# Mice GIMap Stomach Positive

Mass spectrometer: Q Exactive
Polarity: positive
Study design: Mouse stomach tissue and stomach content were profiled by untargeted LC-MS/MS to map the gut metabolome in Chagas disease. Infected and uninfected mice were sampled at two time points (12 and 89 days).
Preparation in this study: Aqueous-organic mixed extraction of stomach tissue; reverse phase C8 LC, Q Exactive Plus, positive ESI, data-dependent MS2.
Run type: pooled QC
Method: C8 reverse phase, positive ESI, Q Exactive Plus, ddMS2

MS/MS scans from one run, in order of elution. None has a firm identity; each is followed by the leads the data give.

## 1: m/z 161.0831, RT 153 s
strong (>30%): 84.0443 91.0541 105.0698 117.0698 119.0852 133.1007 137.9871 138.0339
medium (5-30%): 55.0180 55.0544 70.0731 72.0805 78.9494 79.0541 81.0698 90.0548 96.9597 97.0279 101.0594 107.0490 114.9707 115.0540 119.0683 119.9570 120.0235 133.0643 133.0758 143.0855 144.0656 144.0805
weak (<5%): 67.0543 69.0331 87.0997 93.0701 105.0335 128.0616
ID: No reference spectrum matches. No confident formula. Fragments with one fitting formula: 144.0805 C10H10N+, 133.0758 C8H9N2+, 119.0852 C9H11+, 117.0698 C9H9+, 115.0540 C9H7+, 107.0490 C7H7O+, 105.0698 C8H9+, 91.0541 C7H7+, 81.0698 C6H9+, 72.0805 C4H10N+, 55.0544 C4H7+.

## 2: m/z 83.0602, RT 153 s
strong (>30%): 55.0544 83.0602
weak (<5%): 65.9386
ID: Ion formula C4H7N2+; adduct and structure open. A better scan would help confirm this.

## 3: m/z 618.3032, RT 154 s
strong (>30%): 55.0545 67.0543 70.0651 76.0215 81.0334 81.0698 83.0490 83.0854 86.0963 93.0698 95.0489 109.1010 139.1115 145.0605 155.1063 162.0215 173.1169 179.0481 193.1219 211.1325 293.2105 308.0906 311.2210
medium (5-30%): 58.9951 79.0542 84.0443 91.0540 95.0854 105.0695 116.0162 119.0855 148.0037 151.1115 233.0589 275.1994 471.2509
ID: Ion formula probably C28H48N3O10S+. This ion alone may not settle the call.
Assigned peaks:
471.2509 C23H39N2O6S+
311.2210 C18H31O4+
293.2105 C18H29O3+
275.1994 C18H27O2+
211.1325 C12H19O3+
193.1219 C12H17O2+
173.1169 C9H17O3+
162.0215 C5H8NO3S+
155.1063 C9H15O2+
151.1115 C10H15O+
145.0605 C5H9N2O3+
139.1115 C9H15O+
119.0855 C9H11+
116.0162 C4H6NOS+
109.1010 C8H13+
105.0695 C8H9+
95.0854 C7H11+
95.0489 C6H7O+
93.0698 C7H9+
91.0540 C7H7+
86.0963 C5H12N+
84.0443 C4H6NO+
83.0854 C6H11+
83.0490 C5H7O+
81.0698 C6H9+
81.0334 C5H5O+
79.0542 C6H7+
76.0215 C2H6NS+
70.0651 C4H8N+
67.0543 C5H7+
58.9951 C2H3S+
55.0545 C4H7+

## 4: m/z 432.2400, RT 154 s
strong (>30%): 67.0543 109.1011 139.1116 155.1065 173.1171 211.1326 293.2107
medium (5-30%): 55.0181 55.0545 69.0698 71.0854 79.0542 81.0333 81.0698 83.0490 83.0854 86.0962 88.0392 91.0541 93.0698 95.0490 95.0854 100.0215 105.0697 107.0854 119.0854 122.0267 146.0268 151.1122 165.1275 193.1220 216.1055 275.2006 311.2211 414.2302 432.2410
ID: Ion formula probably C21H38NO6S+. This ion alone may not settle the call.
Assigned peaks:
432.2410 C21H38NO6S+ (precursor)
414.2302 C21H36NO5S+
311.2211 C18H31O4+
293.2107 C18H29O3+
275.2006 C18H27O2+
216.1055 C10H18NO2S+
211.1326 C12H19O3+
193.1220 C12H17O2+
173.1171 C9H17O3+
165.1275 C11H17O+
155.1065 C9H15O2+
151.1122 C10H15O+
146.0268 C5H8NO2S+
139.1116 C9H15O+
122.0267 C3H8NO2S+
119.0854 C9H11+
109.1011 C8H13+
107.0854 C8H11+
105.0697 C8H9+
100.0215 C4H6NS+
95.0854 C7H11+
95.0490 C6H7O+
93.0698 C7H9+
91.0541 C7H7+
88.0392 C3H6NO2+
86.0962 C5H12N+
83.0854 C6H11+
83.0490 C5H7O+
81.0698 C6H9+
81.0333 C5H5O+
79.0542 C6H7+
71.0854 C5H11+
69.0698 C5H9+
67.0543 C5H7+
55.0545 C4H7+
55.0181 C3H3O+

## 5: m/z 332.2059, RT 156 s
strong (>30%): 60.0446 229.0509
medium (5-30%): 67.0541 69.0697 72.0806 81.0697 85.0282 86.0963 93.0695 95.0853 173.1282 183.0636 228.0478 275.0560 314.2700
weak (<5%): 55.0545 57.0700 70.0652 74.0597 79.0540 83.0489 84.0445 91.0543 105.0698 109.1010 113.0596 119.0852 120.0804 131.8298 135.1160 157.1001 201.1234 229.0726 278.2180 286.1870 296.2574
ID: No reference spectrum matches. No confident formula. Fragments with one fitting formula: 173.1282 C8H17N2O2+, 95.0853 C7H11+, 93.0695 C7H9+, 86.0963 C5H12N+, 85.0282 C4H5O2+, 81.0697 C6H9+, 72.0806 C4H10N+, 69.0697 C5H9+, 67.0541 C5H7+, 60.0446 C2H6NO+.

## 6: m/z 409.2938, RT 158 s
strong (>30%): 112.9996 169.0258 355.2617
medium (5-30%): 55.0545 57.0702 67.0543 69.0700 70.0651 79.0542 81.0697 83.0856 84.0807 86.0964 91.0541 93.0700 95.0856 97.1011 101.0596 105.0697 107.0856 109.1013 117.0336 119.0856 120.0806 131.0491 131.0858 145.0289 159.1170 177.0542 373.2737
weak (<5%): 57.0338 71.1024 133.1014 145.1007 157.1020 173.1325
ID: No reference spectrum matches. No confident formula. Mass differences fit 3 H2O to 355.2617. Fragments with one fitting formula: 159.1170 C12H15+, 131.0858 C10H11+, 120.0806 C8H10N+, 119.0856 C9H11+, 109.1013 C8H13+, 107.0856 C8H11+, 105.0697 C8H9+, 101.0596 C5H9O2+, 97.1011 C7H13+, 95.0856 C7H11+, 93.0700 C7H9+, 91.0541 C7H7+, 86.0964 C5H12N+, 84.0807 C5H10N+, 83.0856 C6H11+, 81.0697 C6H9+, 79.0542 C6H7+, 70.0651 C4H8N+, 69.0700 C5H9+, 67.0543 C5H7+, 57.0702 C4H9+, 55.0545 C4H7+.

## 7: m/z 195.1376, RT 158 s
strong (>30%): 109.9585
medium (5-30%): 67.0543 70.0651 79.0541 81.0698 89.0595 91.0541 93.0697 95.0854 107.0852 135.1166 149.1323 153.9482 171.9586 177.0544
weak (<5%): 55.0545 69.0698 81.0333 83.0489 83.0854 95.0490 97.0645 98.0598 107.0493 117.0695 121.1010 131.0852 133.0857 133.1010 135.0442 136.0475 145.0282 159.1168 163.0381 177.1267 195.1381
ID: Ion formula C12H19O2+; adduct and structure open. Much of the strong signal is not assigned to this ion.

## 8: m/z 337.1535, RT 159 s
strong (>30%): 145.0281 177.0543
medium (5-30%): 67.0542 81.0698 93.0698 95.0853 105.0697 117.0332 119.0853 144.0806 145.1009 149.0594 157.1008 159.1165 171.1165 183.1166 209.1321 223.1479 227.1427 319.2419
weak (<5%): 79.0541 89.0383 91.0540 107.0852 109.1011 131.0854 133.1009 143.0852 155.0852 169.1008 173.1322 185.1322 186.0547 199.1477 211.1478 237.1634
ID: Tentatively COc1cc(C=CC(=O)NCCc2c[nH]c3ccccc23)ccc1O (C20H20N2O3, [M+H]+).
Chance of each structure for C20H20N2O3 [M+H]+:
COc1cc(C=CC(=O)NCCc2c[nH]c3ccccc23)ccc1O 0.56
other 0.44
Assigned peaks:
227.1427 C16H19O+
223.1479 C17H19+
209.1321 C16H17+
185.1322 C14H17+
183.1166 C14H15+
177.0543 C10H9O3+
171.1165 C13H15+
159.1165 C12H15+
157.1008 C12H13+
155.0852 C12H11+
149.0594 C9H9O2+
145.1009 C11H13+
145.0281 C9H5O2+
144.0806 C10H10N+
143.0852 C11H11+
131.0854 C10H11+
119.0853 C9H11+
117.0332 C8H5O+
107.0852 C8H11+
105.0697 C8H9+
95.0853 C7H11+
93.0698 C7H9+
81.0698 C6H9+
67.0542 C5H7+

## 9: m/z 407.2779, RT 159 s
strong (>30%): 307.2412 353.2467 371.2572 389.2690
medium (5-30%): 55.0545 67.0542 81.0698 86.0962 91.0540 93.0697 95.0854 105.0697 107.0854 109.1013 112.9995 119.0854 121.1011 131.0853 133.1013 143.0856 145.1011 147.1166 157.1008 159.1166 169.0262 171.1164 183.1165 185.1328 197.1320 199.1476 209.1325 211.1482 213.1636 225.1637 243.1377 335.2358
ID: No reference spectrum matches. No confident formula. Mass differences fit 2 H2O to 371.2572, 3 H2O to 353.2467. Fragments with one fitting formula: 171.1164 C13H15+, 159.1166 C12H15+, 157.1008 C12H13+, 147.1166 C11H15+, 145.1011 C11H13+, 143.0856 C11H11+, 133.1013 C10H13+, 131.0853 C10H11+, 121.1011 C9H13+, 119.0854 C9H11+, 109.1013 C8H13+, 107.0854 C8H11+, 105.0697 C8H9+, 95.0854 C7H11+, 93.0697 C7H9+, 91.0540 C7H7+, 86.0962 C5H12N+, 81.0698 C6H9+, 67.0542 C5H7+, 55.0545 C4H7+.

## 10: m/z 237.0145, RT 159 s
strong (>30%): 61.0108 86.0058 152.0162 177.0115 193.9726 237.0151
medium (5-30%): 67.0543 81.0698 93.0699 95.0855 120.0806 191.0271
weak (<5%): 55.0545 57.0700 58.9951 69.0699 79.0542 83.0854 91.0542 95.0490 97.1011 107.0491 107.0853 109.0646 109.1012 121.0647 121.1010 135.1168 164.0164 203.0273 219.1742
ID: Tentatively 2-(4,5-dihydro-1,3-thiazol-2-yl)-1,3-benzothiazol-6-ol, Oc1ccc2nc(C3=NCCS3)sc2c1 (C10H8N2OS2, [M+H]+). Likely class: Benzothiazoles.
Chance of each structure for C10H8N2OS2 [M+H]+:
2-(4,5-dihydro-1,3-thiazol-2-yl)-1,3-benzothiazol-6-ol, Oc1ccc2nc(C3=NCCS3)sc2c1 0.52
2-(4,5-dihydro-1,3-thiazol-2-yl)-1,2-benzothiazol-3-one, O=c1c2ccccc2sn1C1=NCCS1 0.04
2-(4,5-dihydro-1,3-thiazol-2-yl)-1,3-benzothiazol-4-ol, Oc1cccc2sc(C3=NCCS3)nc12 0.04
other 0.40
Assigned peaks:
237.0151 C10H9N2OS2+ (precursor)
191.0271 C9H7N2OS+
177.0115 C8H5N2OS+
164.0164 C8H6NOS+
152.0162 C7H6NOS+
86.0058 C3H4NS+
61.0108 C2H5S+

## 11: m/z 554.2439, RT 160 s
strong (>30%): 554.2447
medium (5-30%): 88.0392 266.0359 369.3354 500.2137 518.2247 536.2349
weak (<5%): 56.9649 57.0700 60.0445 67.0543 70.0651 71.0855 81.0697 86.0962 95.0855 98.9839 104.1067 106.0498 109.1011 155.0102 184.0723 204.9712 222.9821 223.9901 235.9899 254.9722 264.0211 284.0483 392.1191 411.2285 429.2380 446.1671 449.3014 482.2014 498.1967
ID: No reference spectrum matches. Tentative formulas, best first: C27H41ClN3O5S+ (93% of fragment height). Mass differences fit 3 H2O to 500.2137. Fragments with one fitting formula: 106.0498 C3H8NO3+, 104.1067 C5H14NO+, 88.0392 C3H6NO2+, 86.0962 C5H12N+, 81.0697 C6H9+, 71.0855 C5H11+, 60.0445 C2H6NO+, 57.0700 C4H9+.

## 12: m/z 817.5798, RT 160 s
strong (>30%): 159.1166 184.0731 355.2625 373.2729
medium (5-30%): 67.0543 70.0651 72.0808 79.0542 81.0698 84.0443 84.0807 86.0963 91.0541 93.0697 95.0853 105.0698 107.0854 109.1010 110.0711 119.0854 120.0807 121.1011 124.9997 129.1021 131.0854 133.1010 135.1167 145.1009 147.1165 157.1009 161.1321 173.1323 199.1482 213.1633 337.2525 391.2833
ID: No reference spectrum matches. No confident formula. Fragments with one fitting formula: 173.1323 C13H17+, 161.1321 C12H17+, 159.1166 C12H15+, 157.1009 C12H13+, 147.1165 C11H15+, 145.1009 C11H13+, 135.1167 C10H15+, 133.1010 C10H13+, 131.0854 C10H11+, 129.1021 C6H13N2O+, 121.1011 C9H13+, 120.0807 C8H10N+, 119.0854 C9H11+, 110.0711 C5H8N3+, 109.1010 C8H13+, 107.0854 C8H11+, 105.0698 C8H9+, 95.0853 C7H11+, 93.0697 C7H9+, 91.0541 C7H7+, 86.0963 C5H12N+, 84.0807 C5H10N+, 84.0443 C4H6NO+, 81.0698 C6H9+, 79.0542 C6H7+, 72.0808 C4H10N+, 70.0651 C4H8N+, 67.0543 C5H7+.

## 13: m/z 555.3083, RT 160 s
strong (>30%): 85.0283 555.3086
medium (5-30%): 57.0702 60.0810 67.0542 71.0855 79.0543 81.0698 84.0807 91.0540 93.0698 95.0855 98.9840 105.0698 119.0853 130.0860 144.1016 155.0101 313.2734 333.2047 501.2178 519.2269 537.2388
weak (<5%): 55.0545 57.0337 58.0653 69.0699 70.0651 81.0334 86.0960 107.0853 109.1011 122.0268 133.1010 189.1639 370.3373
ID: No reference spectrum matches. No confident formula. Fragments with one fitting formula: 144.1016 C7H14NO2+, 130.0860 C6H12NO2+, 119.0853 C9H11+, 105.0698 C8H9+, 95.0855 C7H11+, 93.0698 C7H9+, 91.0540 C7H7+, 85.0283 C4H5O2+, 84.0807 C5H10N+, 81.0698 C6H9+, 79.0543 C6H7+, 71.0855 C5H11+, 67.0542 C5H7+, 60.0810 C3H10N+, 57.0702 C4H9+.

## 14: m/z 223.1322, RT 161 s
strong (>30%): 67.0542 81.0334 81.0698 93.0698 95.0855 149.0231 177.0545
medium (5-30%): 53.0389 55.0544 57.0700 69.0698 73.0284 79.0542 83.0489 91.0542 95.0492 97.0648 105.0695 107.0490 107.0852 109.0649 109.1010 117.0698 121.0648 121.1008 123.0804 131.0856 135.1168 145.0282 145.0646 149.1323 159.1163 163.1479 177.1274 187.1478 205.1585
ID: Ion formula C13H19O3+; adduct and structure open.
Assigned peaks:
177.1274 C12H17O+
159.1163 C12H15+
149.1323 C11H17+
145.0646 C10H9O+
135.1168 C10H15+
131.0856 C10H11+
123.0804 C8H11O+
121.1008 C9H13+
121.0648 C8H9O+
117.0698 C9H9+
109.1010 C8H13+
109.0649 C7H9O+
107.0852 C8H11+
107.0490 C7H7O+
105.0695 C8H9+
97.0648 C6H9O+
95.0855 C7H11+
95.0492 C6H7O+
93.0698 C7H9+
91.0542 C7H7+
83.0489 C5H7O+
81.0698 C6H9+
81.0334 C5H5O+
79.0542 C6H7+
73.0284 C3H5O2+
69.0698 C5H9+
67.0542 C5H7+
57.0700 C4H9+
55.0544 C4H7+
53.0389 C4H5+

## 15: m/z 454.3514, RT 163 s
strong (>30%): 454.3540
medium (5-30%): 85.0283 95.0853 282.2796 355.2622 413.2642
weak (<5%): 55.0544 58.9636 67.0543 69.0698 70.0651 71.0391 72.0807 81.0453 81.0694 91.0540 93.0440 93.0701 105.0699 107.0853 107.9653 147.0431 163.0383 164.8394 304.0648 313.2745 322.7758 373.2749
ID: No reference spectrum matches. No confident formula. Fragments with one fitting formula: 107.0853 C8H11+, 105.0699 C8H9+, 95.0853 C7H11+, 93.0701 C7H9+, 91.0540 C7H7+, 85.0283 C4H5O2+, 81.0694 C6H9+, 72.0807 C4H10N+, 70.0651 C4H8N+, 69.0698 C5H9+, 67.0543 C5H7+, 55.0544 C4H7+.

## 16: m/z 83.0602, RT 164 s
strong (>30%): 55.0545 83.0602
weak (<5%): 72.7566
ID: Ion formula C4H7N2+; adduct and structure open. A better scan would help confirm this.
